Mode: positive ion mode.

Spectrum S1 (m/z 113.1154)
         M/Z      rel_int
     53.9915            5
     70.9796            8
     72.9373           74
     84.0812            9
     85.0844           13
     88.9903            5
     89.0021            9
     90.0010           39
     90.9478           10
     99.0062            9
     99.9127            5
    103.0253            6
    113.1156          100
Precursor loses C2H4 to 85.0844. It comes off at 53 s.

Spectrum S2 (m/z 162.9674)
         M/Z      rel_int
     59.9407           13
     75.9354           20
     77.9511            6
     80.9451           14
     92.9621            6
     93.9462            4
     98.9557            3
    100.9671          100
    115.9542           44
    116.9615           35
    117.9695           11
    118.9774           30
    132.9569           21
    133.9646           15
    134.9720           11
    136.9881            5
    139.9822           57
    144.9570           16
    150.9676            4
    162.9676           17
Likely inorganic or metal-containing ion. (p = 0.80). It comes off at 55 s.

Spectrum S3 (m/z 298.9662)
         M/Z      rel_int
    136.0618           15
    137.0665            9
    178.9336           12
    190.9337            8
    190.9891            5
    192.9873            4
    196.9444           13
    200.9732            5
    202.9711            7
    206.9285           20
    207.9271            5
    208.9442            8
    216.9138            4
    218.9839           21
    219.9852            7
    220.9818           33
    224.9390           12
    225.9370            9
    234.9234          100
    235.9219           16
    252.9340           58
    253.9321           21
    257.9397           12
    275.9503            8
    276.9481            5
Likely inorganic or metal-containing ion. (p = 0.80). It comes off at 55 s.

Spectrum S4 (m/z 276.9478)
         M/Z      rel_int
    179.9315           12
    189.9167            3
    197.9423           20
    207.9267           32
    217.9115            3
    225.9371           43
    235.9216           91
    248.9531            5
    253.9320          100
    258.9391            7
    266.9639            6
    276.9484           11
Likely inorganic or metal-containing ion. (p = 0.80). It comes off at 56 s.

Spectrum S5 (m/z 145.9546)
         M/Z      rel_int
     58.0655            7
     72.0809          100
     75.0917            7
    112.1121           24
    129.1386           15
No confident match or formula. It comes off at 56 s.

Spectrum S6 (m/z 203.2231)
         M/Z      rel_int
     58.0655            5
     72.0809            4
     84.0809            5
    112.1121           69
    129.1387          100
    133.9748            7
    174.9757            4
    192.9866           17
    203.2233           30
Ion C10H27N4+, likely [M+H]+ of C10H26N4; structure open. Likely class: Organonitrogen compounds. This scan alone may not settle the call. (p = 0.82). It comes off at 56 s.
Ranked candidates for C10H26N4 [M+H]+: Spermine, NCCCNCCCCNCCCN (0.40) | Thermospermine, NCCCCNCCCNCCCN (0.06) | none of these (0.54)
Peak assignments: 203.2233 precursor | 129.1387 C7H17N2+ | 84.0809 C5H10N+ | 58.0655 C3H8N+

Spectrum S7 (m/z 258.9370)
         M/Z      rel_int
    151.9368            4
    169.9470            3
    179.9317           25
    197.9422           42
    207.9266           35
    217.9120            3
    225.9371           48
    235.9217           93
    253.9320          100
Likely inorganic or metal-containing ion. (p = 0.80). It comes off at 57 s.

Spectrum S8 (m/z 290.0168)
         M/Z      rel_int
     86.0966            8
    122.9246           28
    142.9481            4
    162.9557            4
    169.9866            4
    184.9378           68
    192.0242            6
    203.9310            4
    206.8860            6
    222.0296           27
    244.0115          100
Best ion formula, uncertain: C6H15KNNaO6P+. This ion alone may not settle the call. (p = 0.90). It comes off at 64 s.
Peak assignments: 244.0115 C5H13KNNaO4P+ | 222.0296 C5H14KNO4P+ | 184.9378 C2H4KNaO4P+ | 86.0966 C5H12N+

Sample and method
MS platform: Q Exactive HF
Preparation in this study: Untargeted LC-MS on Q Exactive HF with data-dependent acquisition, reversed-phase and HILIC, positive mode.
Method: reversed-phase LC, positive mode, DDA
Run type: pooled QC
Title: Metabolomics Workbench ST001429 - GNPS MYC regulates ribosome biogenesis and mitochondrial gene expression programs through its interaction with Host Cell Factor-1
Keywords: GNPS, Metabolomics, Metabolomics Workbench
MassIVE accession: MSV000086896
